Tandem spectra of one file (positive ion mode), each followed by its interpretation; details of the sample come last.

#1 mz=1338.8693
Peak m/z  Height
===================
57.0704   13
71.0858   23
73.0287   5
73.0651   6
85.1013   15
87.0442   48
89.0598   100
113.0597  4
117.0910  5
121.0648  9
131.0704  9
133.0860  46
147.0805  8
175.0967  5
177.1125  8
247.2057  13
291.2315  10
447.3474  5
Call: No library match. Formula: undetermined. By mass alone: 133.0860 C6H13O3+, 131.0704 C6H11O3+, 121.0648 C8H9O+, 117.0910 C6H13O2+, 89.0598 C4H9O2+, 87.0442 C4H7O2+, 85.1013 C6H13+, 73.0651 C4H9O+, 73.0287 C3H5O2+, 71.0858 C5H11+, 57.0704 C4H9+. Eluted at 397 s.

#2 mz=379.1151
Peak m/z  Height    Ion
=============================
57.0704   8         C4H9+
69.0701   2
71.0859   16        C5H11+
81.0700   4         C6H9+
85.1014   9         C6H13+
87.0442   6         C4H7O2+
89.0598   7         C4H9O2+
95.0857   2
105.0336  38        C7H5O+
133.0857  4         C6H13O3+
142.9386  4
147.0807  2
163.0755  100       C10H11O2+
164.0794  7
247.2063  4
291.2317  7
339.1584  6
379.1154  8         C20H20NaO6+ (precursor)
Call: Likely formula C20H20O6 ([M+Na]+, ion C20H20NaO6+). Likely class: Benzene and substituted derivatives. (p = 0.76). Eluted at 389 s.
Candidates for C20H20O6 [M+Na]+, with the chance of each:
  CC(COC(=O)C(C)OC(=O)c1ccccc1)OC(=O)c1ccccc1 (in silico): 0.06
  CC(COC(=O)c1ccccc1)OC(=O)C(C)OC(=O)c1ccccc1 (in silico): 0.04
  other: 0.90

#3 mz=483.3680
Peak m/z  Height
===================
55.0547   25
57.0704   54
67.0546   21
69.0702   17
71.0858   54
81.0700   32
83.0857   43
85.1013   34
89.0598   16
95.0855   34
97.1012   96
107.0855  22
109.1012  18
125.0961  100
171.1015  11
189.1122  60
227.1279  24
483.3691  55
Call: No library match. Tentative formulas, best first: C28H51O6+ (score 0.90, explains 100%). Top candidate: [M+H]+ of C28H50O6. Under C28H51O6+: fragment formulas: 227.1279 C12H19O4+, 189.1122 C9H17O4+, 171.1015 C9H15O3+, 125.0961 C8H13O+, 109.1012 C8H13+, 107.0855 C8H11+, 97.1012 C7H13+, 95.0855 C7H11+, 85.1013 C6H13+, 83.0857 C6H11+, 81.0700 C6H9+, 71.0858 C5H11+, 69.0702 C5H9+, 67.0546 C5H7+, 57.0704 C4H9+, 55.0547 C4H7+. Eluted at 402 s.

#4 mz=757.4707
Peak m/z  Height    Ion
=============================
57.0703   8         C4H9+ from *C(C)(C)C
71.0858   10        C5H11+ from *CC(C)(C)C
73.0288   10        C3H5O2+
79.0544   9         C6H7+
80.0545   8
81.0339   13        C5H5O+
81.0701   7         C6H9+
83.0856   9         C6H11+
87.0442   25        C4H7O2+
89.0597   85        C4H9O2+ from *CCOCCO
93.0703   10        C7H9+
121.0650  13        C8H9O+
125.0961  7         C8H13O+
133.0860  43        C6H13O3+ from *CCOCCOCCO
177.1120  11        C8H17O4+ from *CCOCCOCCOCCO
204.0732  9
713.9045  7
757.4697  100       C38H70NaO13+ (precursor)
Call: Likely CC(C)(C)CC(C)(C)c1ccc(OCCOCCOCCOCCOCCOCCOCCOCCOCCOCCOCCOCCO)cc1 (C38H70O13, [M+Na]+). Likely class: Benzene and substituted derivatives. This ion alone may not settle the call. (p = 0.71). Eluted at 385 s.

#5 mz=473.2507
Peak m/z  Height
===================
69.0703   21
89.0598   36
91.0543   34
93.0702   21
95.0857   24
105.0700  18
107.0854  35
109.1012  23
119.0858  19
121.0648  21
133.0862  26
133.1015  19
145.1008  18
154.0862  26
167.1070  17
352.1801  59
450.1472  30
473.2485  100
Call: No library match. Formula: undetermined. By mass alone: 154.0862 C8H12NO2+, 145.1008 C11H13+, 133.1015 C10H13+, 133.0862 C6H13O3+, 121.0648 C8H9O+, 119.0858 C9H11+, 109.1012 C8H13+, 107.0854 C8H11+, 105.0700 C8H9+, 95.0857 C7H11+, 93.0702 C7H9+, 91.0543 C7H7+, 89.0598 C4H9O2+, 69.0703 C5H9+. Eluted at 386 s.

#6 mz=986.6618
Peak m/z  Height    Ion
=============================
57.0704   11        C4H9+
71.0859   18        C5H11+
85.1013   10        C6H13+
87.0442   34        C4H7O2+
89.0598   100       C4H9O2+
91.0544   8         C7H7+
95.0492   10        C6H7O+
121.0649  12        C8H9O+
131.0703  10        C6H11O3+
133.0861  48        C6H13O3+
135.0805  8         C9H11O+
147.0806  9         C10H11O+
149.0963  9         C10H13O+
163.1118  6         C11H15O+
177.1120  10        C8H17O4+
247.2053  10        C17H27O+
291.2314  15        C19H31O2+
447.3474  8         C28H47O4+
Call: [M+NH4]+ of C49H92O18; a weak lead is CCCCCCCCCc1ccc(OCCOCCOCCOCCOCCOCCOCCOCCOCCOCCOCCOCCOCCOCCOCCOCCOCCO)cc1 or something close to it. (p = 0.52). Eluted at 406 s.
Candidates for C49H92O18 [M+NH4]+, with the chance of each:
  CCCCCCCCCc1ccc(OCCOCCOCCOCCOCCOCCOCCOCCOCCOCCOCCOCCOCCOCCOCCOCCOCCO)cc1: 0.37
  CCCCCCC(C)(C)c1ccc(OCCOCCOCCOCCOCCOCCOCCOCCOCCOCCOCCOCCOCCOCCOCCOCCOCCO)cc1: 0.08
  CCCCCC(C)(CC)c1ccc(OCCOCCOCCOCCOCCOCCOCCOCCOCCOCCOCCOCCOCCOCCOCCOCCOCCO)cc1: 0.07
  other: 0.48

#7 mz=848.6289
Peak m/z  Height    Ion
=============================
57.0340   11        C3H5O+
59.0496   100       C3H7O+
87.0442   4         C4H7O2+
89.0598   5         C4H9O2+ from *COC(C)CO
99.0806   2
115.0753  7         C6H11O2+
117.0911  34        C6H13O2+
175.1331  12        C9H19O3+
233.1758  3
Call: Likely CC(O)COC(C)COC(C)COC(C)COC(C)COC(C)COC(C)COC(C)COC(C)COC(C)COC(C)COC(C)COC(C)COC(C)CO (C42H86O15, [M+NH4]+). Likely class: Organooxygen compounds. (p = 0.78). Eluted at 385 s.
Candidates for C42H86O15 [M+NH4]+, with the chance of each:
  CC(O)COC(C)COC(C)COC(C)COC(C)COC(C)COC(C)COC(C)COC(C)COC(C)COC(C)COC(C)COC(C)COC(C)CO: 0.78
  other: 0.22

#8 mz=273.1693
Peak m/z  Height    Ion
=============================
55.0548   12        C4H7+
57.0704   22        C4H9+
59.0496   4         C3H7O+
67.0546   6         C5H7+
71.0858   7         C5H11+
83.0494   8         C5H7O+
83.0857   5         C6H11+
89.0598   68        C4H9O2+
101.0963  17        C6H13O+
107.0703  29        C4H11O3+
111.0441  31        C6H7O2+
113.0597  6         C6H9O2+
133.1011  5         C10H13+
145.1225  7         C8H17O2+
155.0703  100       C8H11O3+
157.0860  14        C8H13O3+
161.1330  5         C12H17+
163.1329  43        C8H19O3+
Call: Tentative composition C14H25O5+. (p = 0.83). Eluted at 387 s.
Candidates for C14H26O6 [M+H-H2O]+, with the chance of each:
  6-[2-(2-butoxyethoxy)ethoxy]-6-oxohexanoic acid, CCCCOCCOCCOC(=O)CCCCC(=O)O: 0.14
  other: 0.86

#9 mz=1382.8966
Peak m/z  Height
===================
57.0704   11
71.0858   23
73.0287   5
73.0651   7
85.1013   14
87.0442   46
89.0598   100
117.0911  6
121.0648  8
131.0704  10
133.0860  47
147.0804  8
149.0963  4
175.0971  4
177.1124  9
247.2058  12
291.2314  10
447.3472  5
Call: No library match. Formula: undetermined. By mass alone: 133.0860 C6H13O3+, 131.0704 C6H11O3+, 121.0648 C8H9O+, 117.0911 C6H13O2+, 89.0598 C4H9O2+, 87.0442 C4H7O2+, 85.1013 C6H13+, 73.0651 C4H9O+, 71.0858 C5H11+, 57.0704 C4H9+. Eluted at 397 s.

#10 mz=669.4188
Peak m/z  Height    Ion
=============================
57.0704   9         C4H9+
71.0858   14        C5H11+
73.0287   16        C3H5O2+
73.0651   8         C4H9O+
80.0548   7
85.1014   8         C6H13+
87.0442   16        C4H7O2+
89.0598   71        C4H9O2+
102.0679  6
117.0912  5         C6H13O2+
121.0648  14        C8H9O+
124.0809  6
133.0860  35        C6H13O3+
165.0915  6         C10H13O2+
177.1125  12        C8H17O4+
184.0736  6
371.1646  6
669.4176  100       C34H62NaO11+ (precursor)
Call: Likely formula C34H62O11 ([M+Na]+, ion C34H62NaO11+). This ion alone may not settle the call. (p = 0.77). Eluted at 386 s.

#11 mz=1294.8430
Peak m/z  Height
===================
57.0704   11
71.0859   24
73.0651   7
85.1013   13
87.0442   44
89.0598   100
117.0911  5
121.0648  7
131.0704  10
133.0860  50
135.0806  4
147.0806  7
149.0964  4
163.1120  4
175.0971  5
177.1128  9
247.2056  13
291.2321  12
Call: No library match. Formula: undetermined. By mass alone: 133.0860 C6H13O3+, 131.0704 C6H11O3+, 121.0648 C8H9O+, 117.0911 C6H13O2+, 89.0598 C4H9O2+, 87.0442 C4H7O2+, 85.1013 C6H13+, 73.0651 C4H9O+, 71.0859 C5H11+, 57.0704 C4H9+. Eluted at 398 s.

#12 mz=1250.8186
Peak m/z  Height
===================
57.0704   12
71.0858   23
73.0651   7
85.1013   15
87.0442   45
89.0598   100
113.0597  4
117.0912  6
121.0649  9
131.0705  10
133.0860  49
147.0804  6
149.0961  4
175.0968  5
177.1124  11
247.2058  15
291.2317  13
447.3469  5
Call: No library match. Formula: undetermined. By mass alone: 133.0860 C6H13O3+, 131.0705 C6H11O3+, 121.0649 C8H9O+, 117.0912 C6H13O2+, 89.0598 C4H9O2+, 87.0442 C4H7O2+, 85.1013 C6H13+, 73.0651 C4H9O+, 71.0858 C5H11+, 57.0704 C4H9+. Eluted at 399 s.

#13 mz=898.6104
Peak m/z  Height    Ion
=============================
57.0704   13        C4H9+
71.0858   26        C5H11+
73.0651   5         C4H9O+
85.1013   18        C6H13+
87.0442   34        C4H7O2+
89.0598   100       C4H9O2+
121.0647  10        C8H9O+
131.0703  10        C6H11O3+
133.0860  55        C6H13O3+
135.0804  4         C9H11O+
147.0804  8         C10H11O+
149.0961  5         C10H13O+
165.0913  6         C10H13O2+
175.0968  5         C8H15O4+
177.1124  13        C8H17O4+
247.2058  16        C17H27O+
291.2317  15        C19H31O2+
447.3473  5         C28H47O4+
Call: [M+NH4]+ of C45H84O16; a weak lead is CCCCCCCCCc1ccc(OCCOCCOCCOCCOCCOCCOCCOCCOCCOCCOCCOCCOCCOCCOCCO)cc1 or something close to it. (p = 0.52). Eluted at 406 s.
Candidates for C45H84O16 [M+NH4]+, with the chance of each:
  CCCCCCCCCc1ccc(OCCOCCOCCOCCOCCOCCOCCOCCOCCOCCOCCOCCOCCOCCOCCO)cc1: 0.39
  CCC(C)CCC(CC)c1ccc(OCCOCCOCCOCCOCCOCCOCCOCCOCCOCCOCCOCCOCCOCCOCCO)cc1: 0.04
  other: 0.57

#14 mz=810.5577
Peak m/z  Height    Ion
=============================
57.0704   13        C4H9+
71.0858   29        C5H11+
73.0651   4         C4H9O+
85.1013   17        C6H13+
87.0442   29        C4H7O2+
89.0598   100       C4H9O2+
121.0648  11        C8H9O+
131.0704  8         C6H11O3+
133.0860  55        C6H13O3+
135.0807  3
147.0805  8         C10H11O+
149.0960  5         C10H13O+
165.0913  5         C10H13O2+
175.0965  4         C8H15O4+
177.1123  12        C8H17O4+
247.2057  16        C17H27O+
291.2317  19        C19H31O2+
447.3460  4
Call: [M+NH4]+ of C41H76O14; a weak lead is CCCCCCCCCc1ccc(OCCOCCOCCOCCOCCOCCOCCOCCOCCOCCOCCOCCOCCO)cc1 or something close to it. (p = 0.52). Eluted at 407 s.
Candidates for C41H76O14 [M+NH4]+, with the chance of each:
  CCCCCCCCCc1ccc(OCCOCCOCCOCCOCCOCCOCCOCCOCCOCCOCCOCCOCCO)cc1: 0.23
  CCCCCCC(C)(C)c1ccc(OCCOCCOCCOCCOCCOCCOCCOCCOCCOCCOCCOCCOCCO)cc1: 0.05
  CCC(C)CCC(CC)c1ccc(OCCOCCOCCOCCOCCOCCOCCOCCOCCOCCOCCOCCOCCO)cc1: 0.05
  CCCCCC(C)(CC)c1ccc(OCCOCCOCCOCCOCCOCCOCCOCCOCCOCCOCCOCCOCCO)cc1: 0.03
  other: 0.64

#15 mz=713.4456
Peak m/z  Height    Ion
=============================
57.0704   13        C4H9+
71.0858   24        C5H11+
73.0286   28        C3H5O2+
73.0649   9         C4H9O+
80.0547   11
85.1011   10        C6H13+
87.0441   35        C4H7O2+
89.0598   100       C4H9O2+
93.0701   9         C7H9+
102.0677  16
117.0906  8         C6H13O2+
121.0652  17        C8H9O+
121.1012  4         C9H13+
124.0811  9
133.0859  57        C6H13O3+
177.1124  16        C8H17O4+
371.1628  9
713.4372  31        C36H66NaO12+ (precursor)
Call: Tentatively Octoxynol-11, CC(C)(C)CC(C)(C)c1ccc(OCCOCCOCCOCCOCCOCCOCCOCCOCCOCCOCCO)cc1 (C36H66O12, [M+Na]+). This ion alone may not settle the call. (p = 0.54). Eluted at 386 s.

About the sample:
MS platform: Q Exactive
This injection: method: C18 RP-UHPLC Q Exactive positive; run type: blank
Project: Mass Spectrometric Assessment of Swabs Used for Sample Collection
Keywords: Swab, metabolomics, GNPS, feces
